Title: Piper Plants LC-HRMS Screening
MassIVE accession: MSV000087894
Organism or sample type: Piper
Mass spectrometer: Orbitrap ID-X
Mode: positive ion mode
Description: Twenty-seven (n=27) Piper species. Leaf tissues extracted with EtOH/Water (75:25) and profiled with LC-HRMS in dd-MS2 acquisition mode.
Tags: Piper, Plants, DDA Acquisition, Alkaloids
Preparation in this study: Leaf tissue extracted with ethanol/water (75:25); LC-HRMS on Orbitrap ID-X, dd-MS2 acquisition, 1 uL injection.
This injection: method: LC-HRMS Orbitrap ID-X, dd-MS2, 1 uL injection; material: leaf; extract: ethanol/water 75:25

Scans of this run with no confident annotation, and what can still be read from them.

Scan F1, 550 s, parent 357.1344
(133.0648 20)[C9H9O+]  (137.0597 98)[C8H9O2+]  (151.0753 100)[C9H11O2+]  (162.0675 17)[C10H10O2+•]  (165.0911 24)[C10H13O2+]  (167.0703 45)[C9H11O3+]  (171.0806 14)[C12H11O+]  (175.0755 13)[C11H11O2+]
(179.0703 19)[C10H11O3+]  (181.0859 19)[C10H13O3+]  (192.0780 23)[C11H12O3+•]  (193.0860 15)[C11H13O3+]  (201.0908 14)[C13H13O2+]  (202.0985 20)[C13H14O2+•]  (203.1066 14)[C13H15O2+]  (218.0939 24)[C13H14O3+•]
(269.0805 13)[C16H13O4+]  (316.1302 19)[C18H20O5+•]
-> Composition C20H21O6+; not identified further. A better scan would help confirm this.

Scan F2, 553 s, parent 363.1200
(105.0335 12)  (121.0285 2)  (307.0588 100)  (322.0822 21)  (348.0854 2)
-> Ion C20H20NaO5+, likely [M+Na]+ of C20H20O5; structure open.

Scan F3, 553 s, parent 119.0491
(58.0650 14)  (59.0684 18)  (59.0728 7)  (60.0700 2)  (60.0762 10)  (65.0384 46)[C5H5+]  (91.0541 100)[C7H7+]  (95.0491 2)
(119.0489 11)[C8H7O+ (precursor)]
-> Composition C8H7O+; not identified further.
Chance of each structure: Phenylacetic acid, O=C(O)Cc1ccccc1 as [M+H-H2O]+ 0.30; Benzofuran, c1ccc2occc2c1 as [M+H]+ 0.14; something else 0.56
